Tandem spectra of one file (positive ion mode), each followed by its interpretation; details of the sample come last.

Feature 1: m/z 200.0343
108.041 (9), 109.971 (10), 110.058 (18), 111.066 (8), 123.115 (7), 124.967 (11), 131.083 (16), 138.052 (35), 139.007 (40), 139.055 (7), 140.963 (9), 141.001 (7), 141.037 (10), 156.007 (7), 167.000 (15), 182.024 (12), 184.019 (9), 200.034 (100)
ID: Precursor loses H2O to 182.024. It comes off at 15.7 min. Energy setting: 14.

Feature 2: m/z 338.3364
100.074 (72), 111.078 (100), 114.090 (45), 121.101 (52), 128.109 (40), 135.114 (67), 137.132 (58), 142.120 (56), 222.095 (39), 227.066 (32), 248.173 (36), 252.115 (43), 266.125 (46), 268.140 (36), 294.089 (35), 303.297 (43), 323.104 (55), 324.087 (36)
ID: Small ions: 137.132 C10H17+, 121.101 C9H13+. It comes off at 15.7 min. Energy setting: 24.6.

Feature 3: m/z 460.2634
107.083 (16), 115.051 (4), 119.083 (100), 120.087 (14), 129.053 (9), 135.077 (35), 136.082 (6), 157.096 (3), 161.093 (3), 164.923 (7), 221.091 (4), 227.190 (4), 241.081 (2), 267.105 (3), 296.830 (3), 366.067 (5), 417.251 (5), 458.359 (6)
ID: Composition C26H38NO6+; not identified further. A better scan would help confirm this. Some main peaks are unassigned, so the spectrum may be mixed. It comes off at 15.7 min. Energy setting: 34.

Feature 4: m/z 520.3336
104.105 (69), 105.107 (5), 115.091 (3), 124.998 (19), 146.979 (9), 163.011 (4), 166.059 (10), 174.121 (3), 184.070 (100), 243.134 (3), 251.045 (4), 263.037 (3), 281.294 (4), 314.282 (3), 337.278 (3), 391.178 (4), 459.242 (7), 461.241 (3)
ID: Composition C26H51NO7P+; not identified further. A better scan would help confirm this. It comes off at 15.8 min. Energy setting: 39.

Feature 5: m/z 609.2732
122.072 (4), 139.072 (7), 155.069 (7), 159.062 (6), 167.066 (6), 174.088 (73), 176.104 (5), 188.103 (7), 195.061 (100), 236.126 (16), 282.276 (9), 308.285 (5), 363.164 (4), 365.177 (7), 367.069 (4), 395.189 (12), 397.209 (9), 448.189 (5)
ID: Best ion formula, uncertain: C33H41N2O9+. A better scan would help confirm this. It comes off at 15.8 min. Energy setting: 46.

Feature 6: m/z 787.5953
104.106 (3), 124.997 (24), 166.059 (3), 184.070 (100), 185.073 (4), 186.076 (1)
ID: Composition C44H85NO8P+; not identified further. What was isolated is the M+1 isotope of that ion. It comes off at 15.8 min. Energy setting: 61.

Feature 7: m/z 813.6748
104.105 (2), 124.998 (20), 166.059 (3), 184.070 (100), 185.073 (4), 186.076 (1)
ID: Composition C47H94N2O6P+; not identified further. A better scan would help confirm this. It comes off at 15.9 min. Energy setting: 63.

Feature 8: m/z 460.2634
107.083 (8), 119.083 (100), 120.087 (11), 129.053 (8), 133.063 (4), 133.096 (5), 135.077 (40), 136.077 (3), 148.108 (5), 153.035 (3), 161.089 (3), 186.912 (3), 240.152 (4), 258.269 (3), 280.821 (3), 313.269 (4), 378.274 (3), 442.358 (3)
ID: Best ion formula, uncertain: C26H38NO6+. A better scan would help confirm this. Some main peaks are unassigned, so the spectrum may be mixed. It comes off at 15.9 min. Energy setting: 34.

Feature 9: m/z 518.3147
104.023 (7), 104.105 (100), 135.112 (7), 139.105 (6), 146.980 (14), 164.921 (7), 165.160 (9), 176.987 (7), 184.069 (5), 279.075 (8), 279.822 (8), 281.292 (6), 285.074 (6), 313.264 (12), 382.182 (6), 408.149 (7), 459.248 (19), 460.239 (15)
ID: Composition C24H50NNaO7P+; not identified further. A better scan would help confirm this. Some main peaks are unassigned, so the spectrum may be mixed. It comes off at 15.9 min. Energy setting: 39.

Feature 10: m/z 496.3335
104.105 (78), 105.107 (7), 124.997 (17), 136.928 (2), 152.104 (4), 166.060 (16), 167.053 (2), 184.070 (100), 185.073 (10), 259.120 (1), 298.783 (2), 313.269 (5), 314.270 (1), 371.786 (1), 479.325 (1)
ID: Composition C24H51NO7P+; not identified further. A better scan would help confirm this. It comes off at 16.0 min. Energy setting: 37.

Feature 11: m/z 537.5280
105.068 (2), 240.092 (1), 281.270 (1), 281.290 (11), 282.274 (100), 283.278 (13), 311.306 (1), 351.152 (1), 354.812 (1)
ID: Composition C34H69N2O2+; not identified further. A better scan would help confirm this. Some main peaks are unassigned, so the spectrum may be mixed. It comes off at 16.0 min. Energy setting: 41.

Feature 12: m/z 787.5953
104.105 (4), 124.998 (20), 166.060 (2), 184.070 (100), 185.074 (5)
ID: Best ion formula, uncertain: C44H85NO8P+. Likely class: Glycerophospholipids. What was isolated is the M+1 isotope of that ion. It comes off at 16.0 min. Energy setting: 61.

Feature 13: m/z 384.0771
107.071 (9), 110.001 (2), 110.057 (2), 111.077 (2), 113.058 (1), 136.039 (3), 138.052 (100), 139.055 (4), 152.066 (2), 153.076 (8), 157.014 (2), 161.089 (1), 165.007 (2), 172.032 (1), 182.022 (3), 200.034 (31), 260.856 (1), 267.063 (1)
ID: Best ion formula, uncertain: C14H18N5O4S2+. The call may need more than this one scan. It comes off at 16.0 min. Energy setting: 28.
Annotated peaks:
138.052 C5H6N4O+•
153.076 C6H9N4O+
200.034 C6H8N4O2S+•

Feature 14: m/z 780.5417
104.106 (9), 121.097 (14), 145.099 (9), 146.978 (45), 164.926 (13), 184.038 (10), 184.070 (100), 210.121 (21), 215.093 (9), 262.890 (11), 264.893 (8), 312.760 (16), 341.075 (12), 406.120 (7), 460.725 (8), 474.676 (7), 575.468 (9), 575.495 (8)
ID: Best ion formula, uncertain: C42H80NNaO8P+. This ion alone may not settle the call. It comes off at 16.0 min. Energy setting: 60.
Annotated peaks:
104.106 C5H14NO+
184.038 C11H6NO2+
575.495 C35H68NaO4+

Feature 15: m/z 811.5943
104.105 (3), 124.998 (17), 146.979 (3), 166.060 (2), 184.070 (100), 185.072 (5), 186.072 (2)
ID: Best ion formula, uncertain: C46H85NO8P+. What was isolated is the M+1 isotope of that ion. It comes off at 16.0 min. Energy setting: 62.

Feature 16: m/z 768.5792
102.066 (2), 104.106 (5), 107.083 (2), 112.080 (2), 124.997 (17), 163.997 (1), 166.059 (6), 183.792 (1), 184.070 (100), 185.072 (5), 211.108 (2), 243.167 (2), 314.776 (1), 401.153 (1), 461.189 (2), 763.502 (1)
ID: Best ion formula, uncertain: C44H81NO7P+. What was isolated is the M+2 isotope of that ion. It comes off at 16.1 min. Energy setting: 59.

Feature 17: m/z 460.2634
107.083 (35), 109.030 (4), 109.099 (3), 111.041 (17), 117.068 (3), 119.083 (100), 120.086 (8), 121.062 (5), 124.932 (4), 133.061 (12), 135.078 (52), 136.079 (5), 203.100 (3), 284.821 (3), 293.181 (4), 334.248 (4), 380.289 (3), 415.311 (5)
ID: Composition C26H38NO6+; not identified further. A better scan would help confirm this. Some main peaks are unassigned, so the spectrum may be mixed. It comes off at 16.1 min. Energy setting: 34.

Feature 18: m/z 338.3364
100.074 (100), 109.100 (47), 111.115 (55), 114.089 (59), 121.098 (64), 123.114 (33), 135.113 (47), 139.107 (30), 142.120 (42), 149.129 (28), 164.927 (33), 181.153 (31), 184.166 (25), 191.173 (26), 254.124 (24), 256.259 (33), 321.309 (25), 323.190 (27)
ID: Precursor loses NH3 to 321.309. Small ions: 109.100 C8H13+. It comes off at 16.1 min. Energy setting: 24.6.

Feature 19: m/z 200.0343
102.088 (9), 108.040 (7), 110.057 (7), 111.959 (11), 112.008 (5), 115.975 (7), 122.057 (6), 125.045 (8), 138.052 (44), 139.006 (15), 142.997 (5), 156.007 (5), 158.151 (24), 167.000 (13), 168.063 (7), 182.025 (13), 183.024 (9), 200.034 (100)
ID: Not annotated. It comes off at 16.1 min. Energy setting: 14.

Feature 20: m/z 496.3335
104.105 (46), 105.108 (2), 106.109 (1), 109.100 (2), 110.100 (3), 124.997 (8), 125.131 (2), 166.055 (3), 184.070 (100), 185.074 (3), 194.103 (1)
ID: Composition C24H51NO7P+; not identified further. A better scan would help confirm this. It comes off at 16.2 min. Energy setting: 37.

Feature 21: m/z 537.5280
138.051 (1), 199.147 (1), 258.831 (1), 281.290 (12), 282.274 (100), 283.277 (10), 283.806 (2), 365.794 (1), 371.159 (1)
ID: Composition C34H69N2O2+; not identified further. A better scan would help confirm this. Some main peaks are unassigned, so the spectrum may be mixed. It comes off at 16.2 min. Energy setting: 41.

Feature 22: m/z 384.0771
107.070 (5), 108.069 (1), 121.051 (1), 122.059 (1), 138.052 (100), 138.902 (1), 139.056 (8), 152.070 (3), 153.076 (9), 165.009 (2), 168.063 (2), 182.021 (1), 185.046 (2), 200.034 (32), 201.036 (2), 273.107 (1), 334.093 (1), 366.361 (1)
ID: Composition C16H16F2N3O4S+; not identified further. Some main peaks are unassigned, so the spectrum may be mixed. It comes off at 16.2 min. Energy setting: 28.

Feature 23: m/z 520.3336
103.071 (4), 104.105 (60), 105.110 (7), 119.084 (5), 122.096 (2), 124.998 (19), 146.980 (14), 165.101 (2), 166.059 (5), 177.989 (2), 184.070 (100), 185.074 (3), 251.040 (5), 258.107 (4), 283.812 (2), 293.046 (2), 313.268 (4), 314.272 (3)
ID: Composition C26H51NO7P+; not identified further. A better scan would help confirm this. It comes off at 16.2 min. Energy setting: 39.

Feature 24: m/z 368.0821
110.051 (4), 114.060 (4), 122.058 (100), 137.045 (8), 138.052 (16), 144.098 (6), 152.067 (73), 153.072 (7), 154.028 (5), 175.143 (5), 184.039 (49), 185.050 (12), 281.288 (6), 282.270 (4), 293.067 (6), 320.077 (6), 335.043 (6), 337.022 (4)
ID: Unassigned. It comes off at 16.2 min. Energy setting: 27.

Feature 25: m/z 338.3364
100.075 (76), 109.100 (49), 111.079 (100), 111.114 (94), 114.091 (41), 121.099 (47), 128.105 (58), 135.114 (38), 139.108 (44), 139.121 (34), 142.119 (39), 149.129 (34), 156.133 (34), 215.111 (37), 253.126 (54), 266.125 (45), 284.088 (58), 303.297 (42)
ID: Small ions: 114.091 C6H12NO+, 109.100 C8H13+. It comes off at 16.3 min. Energy setting: 24.6.

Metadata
Source: Homo sapiens
Instrument: Agilent 6550 QTOF
Method: RPLC positive mode
Clinical group: unexplained infertility
Material: follicular fluid
This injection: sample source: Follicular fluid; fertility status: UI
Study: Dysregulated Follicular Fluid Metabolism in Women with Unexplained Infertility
